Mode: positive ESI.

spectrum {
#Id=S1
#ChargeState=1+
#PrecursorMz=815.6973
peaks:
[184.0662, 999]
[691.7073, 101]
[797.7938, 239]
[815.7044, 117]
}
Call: Ion formula probably C47H96N2O6P+. Retention time: 24.0 min.

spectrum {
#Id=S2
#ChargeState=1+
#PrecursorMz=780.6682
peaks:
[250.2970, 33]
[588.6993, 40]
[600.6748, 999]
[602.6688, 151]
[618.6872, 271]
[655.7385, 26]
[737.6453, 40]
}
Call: Ion formula C47H90NO7+; adduct and structure open. A better scan would help confirm this. Retention time: 24.0 min.

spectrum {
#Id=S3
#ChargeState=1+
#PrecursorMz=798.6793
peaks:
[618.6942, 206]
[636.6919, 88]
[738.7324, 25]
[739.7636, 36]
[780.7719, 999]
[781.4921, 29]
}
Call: Ion formula C47H92NO8+; adduct and structure open. A better scan would help confirm this. Much of the strong signal is not assigned to this ion. Retention time: 24.0 min.

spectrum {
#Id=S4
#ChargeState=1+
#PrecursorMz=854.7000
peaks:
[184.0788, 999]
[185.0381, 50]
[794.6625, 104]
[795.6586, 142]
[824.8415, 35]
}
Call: Ion formula probably C50H97NO7P+. A better scan would help confirm this. Much of the strong signal is not assigned to this ion. Retention time: 24.1 min.

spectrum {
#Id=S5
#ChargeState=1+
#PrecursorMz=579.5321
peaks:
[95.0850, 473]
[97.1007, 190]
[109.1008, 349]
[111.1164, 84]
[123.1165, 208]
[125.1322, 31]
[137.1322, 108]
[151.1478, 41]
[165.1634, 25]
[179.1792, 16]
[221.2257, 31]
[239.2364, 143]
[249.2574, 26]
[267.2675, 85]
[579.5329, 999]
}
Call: Ion formula probably C37H71O4+. Retention time: 24.2 min.
Annotated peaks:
  95.0850 C7H11+
  97.1007 C7H13+
  109.1008 C8H13+
  111.1164 C8H15+
  123.1165 C9H15+
  125.1322 C9H17+
  137.1322 C10H17+
  151.1478 C11H19+
  165.1634 C12H21+
  221.2257 C16H29+
  239.2364 C16H31O+
  249.2574 C18H33+
  267.2675 C18H35O+
  579.5329 C37H71O4+ (precursor)

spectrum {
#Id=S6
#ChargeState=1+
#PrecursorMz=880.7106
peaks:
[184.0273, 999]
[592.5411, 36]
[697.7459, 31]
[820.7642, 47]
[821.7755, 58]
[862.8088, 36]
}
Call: Ion formula probably C52H99NO7P+. Class: Glycerophospholipids. A better scan would help confirm this. Estimated probability 0.73. Retention time: 24.3 min.
Annotated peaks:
  184.0273 C8H9O3P+•

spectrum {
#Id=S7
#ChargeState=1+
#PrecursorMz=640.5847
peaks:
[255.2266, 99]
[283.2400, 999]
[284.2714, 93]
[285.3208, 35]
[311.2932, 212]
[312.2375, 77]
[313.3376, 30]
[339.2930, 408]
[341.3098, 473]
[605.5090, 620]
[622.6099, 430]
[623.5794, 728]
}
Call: Ion formula C39H78NO5+; adduct and structure open. Retention time: 24.3 min.

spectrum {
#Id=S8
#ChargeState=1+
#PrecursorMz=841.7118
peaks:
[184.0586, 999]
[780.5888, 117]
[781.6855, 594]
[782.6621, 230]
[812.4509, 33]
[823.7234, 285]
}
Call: Ion formula probably C49H98N2O6P+. A better scan would help confirm this. Retention time: 24.4 min.

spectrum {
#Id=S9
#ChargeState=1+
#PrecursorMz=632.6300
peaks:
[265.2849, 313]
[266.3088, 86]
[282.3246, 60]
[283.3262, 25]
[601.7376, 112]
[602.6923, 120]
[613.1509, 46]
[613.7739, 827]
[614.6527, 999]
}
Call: Ion formula C42H82NO2+; adduct and structure open. A better scan would help confirm this. Much of the strong signal is not assigned to this ion. Retention time: 24.5 min.

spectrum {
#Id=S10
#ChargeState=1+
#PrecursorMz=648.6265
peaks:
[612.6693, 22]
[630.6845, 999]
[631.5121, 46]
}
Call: Likely inorganic or metal-containing ion. Estimated probability 0.65. Retention time: 24.5 min.

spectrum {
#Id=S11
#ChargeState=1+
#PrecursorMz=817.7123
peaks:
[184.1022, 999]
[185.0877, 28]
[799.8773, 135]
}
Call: Ion formula C47H98N2O6P+; adduct and structure open. A better scan would help confirm this. Retention time: 24.6 min.

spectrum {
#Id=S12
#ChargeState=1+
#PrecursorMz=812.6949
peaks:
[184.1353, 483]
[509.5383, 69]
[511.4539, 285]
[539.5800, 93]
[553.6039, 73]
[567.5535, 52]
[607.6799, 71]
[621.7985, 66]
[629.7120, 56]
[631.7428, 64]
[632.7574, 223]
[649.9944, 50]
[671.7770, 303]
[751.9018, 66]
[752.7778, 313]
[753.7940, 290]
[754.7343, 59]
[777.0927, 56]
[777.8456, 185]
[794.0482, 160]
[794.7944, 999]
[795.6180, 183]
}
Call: Ion formula probably C48H94NO8+. A better scan would help confirm this. Retention time: 24.6 min.

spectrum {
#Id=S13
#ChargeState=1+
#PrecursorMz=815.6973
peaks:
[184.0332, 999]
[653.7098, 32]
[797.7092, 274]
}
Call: Ion formula probably C47H96N2O6P+. Much of the strong signal is not assigned to this ion. Retention time: 24.7 min.

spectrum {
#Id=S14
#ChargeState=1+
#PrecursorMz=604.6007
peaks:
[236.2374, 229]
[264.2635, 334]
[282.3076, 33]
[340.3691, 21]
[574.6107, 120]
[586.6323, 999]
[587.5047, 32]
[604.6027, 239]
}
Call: Ion formula probably C40H78NO2+. Much of the strong signal is not assigned to this ion. Retention time: 24.7 min.

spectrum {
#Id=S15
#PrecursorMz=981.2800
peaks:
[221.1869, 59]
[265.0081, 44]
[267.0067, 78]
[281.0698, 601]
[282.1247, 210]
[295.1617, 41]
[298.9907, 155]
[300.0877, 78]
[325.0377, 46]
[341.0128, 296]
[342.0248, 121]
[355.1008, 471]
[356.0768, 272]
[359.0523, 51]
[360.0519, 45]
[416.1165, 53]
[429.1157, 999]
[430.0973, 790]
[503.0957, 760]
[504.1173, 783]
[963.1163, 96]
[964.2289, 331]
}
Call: Ion formula probably C45H51NNaO22+. What was isolated is the M+1 isotope of that ion. Estimated probability 0.69. Retention time: 24.7 min.

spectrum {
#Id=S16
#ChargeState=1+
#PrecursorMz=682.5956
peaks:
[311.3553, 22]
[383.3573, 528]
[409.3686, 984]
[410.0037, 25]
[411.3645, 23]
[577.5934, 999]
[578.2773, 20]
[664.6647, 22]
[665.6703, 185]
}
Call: Ion formula probably C41H80NO6+. Retention time: 24.8 min.

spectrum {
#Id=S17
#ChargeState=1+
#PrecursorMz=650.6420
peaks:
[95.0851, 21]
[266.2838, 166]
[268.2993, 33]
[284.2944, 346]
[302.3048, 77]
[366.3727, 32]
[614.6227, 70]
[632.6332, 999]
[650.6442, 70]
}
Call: Tentatively the lipid Cer 42:1;O2 (C42H83NO3, [M+H]+). Estimated probability 0.67. Retention time: 24.8 min.
Annotated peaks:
  266.2838 C18H36N+
  284.2944 C18H38NO+
  302.3048 C18H40NO2+
  614.6227 C42H80NO+ (2 H2O lost)
  632.6332 C42H82NO2+ (H2O lost)
  650.6442 C42H84NO3+ (precursor)

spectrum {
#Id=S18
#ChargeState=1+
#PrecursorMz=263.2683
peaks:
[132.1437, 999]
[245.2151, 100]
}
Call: Ion formula probably C14H35N2O2+. A better scan would help confirm this. Much of the strong signal is not assigned to this ion. Retention time: 24.8 min.

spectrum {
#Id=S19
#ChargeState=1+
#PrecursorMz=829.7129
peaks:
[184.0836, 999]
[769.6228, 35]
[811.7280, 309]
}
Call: Ion formula probably C48H98N2O6P+. Estimated probability 0.56. Retention time: 24.8 min.
Annotated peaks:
  184.0836 C8H12N2O3+•

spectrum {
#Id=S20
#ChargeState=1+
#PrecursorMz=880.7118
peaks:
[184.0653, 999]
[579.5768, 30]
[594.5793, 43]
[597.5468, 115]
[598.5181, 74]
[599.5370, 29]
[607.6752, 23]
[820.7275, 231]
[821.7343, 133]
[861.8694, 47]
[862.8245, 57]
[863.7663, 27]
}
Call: [M+H]+ of PC O-44:4, C52H98NO7P. A better scan would help confirm this. Estimated probability 0.91. Retention time: 24.9 min.
Annotated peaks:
  594.5793 C38H76NO3+
  597.5468 C40H71NO2+•
  598.5181 C39H68NO3+

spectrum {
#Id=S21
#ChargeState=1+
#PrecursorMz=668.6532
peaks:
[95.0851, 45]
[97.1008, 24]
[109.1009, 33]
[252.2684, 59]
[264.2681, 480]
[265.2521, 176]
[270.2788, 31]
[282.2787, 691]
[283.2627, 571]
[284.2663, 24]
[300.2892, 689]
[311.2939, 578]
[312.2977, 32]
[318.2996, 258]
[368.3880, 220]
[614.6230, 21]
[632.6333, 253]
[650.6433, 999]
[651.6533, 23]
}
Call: Likely the lipid Cer 42:0;O3 (C42H85NO4, [M+H]+). Estimated probability 0.75. Retention time: 24.9 min.
Annotated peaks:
  95.0851 C7H11+
  252.2684 C17H34N+
  264.2681 C18H34N+
  265.2521 C18H33O+
  282.2787 C18H36NO+
  283.2627 C18H35O2+
  300.2892 C18H38NO2+
  311.2939 C20H39O2+
  318.2996 C18H40NO3+
  368.3880 C24H50NO+
  632.6333 C42H82NO2+ (2 H2O lost)
  650.6433 C42H84NO3+ (H2O lost)

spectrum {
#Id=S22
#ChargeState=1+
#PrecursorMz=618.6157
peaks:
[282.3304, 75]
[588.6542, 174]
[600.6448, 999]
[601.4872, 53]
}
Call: Likely inorganic or metal-containing ion. Estimated probability 0.80. Retention time: 24.9 min.

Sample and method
MS platform: LTQ Velos ETD
Study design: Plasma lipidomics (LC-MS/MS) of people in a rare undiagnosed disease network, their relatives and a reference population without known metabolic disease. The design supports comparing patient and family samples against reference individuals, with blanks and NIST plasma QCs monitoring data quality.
Method: LC-MS/MS lipidomics positive mode
Run type: pooled QC
Study: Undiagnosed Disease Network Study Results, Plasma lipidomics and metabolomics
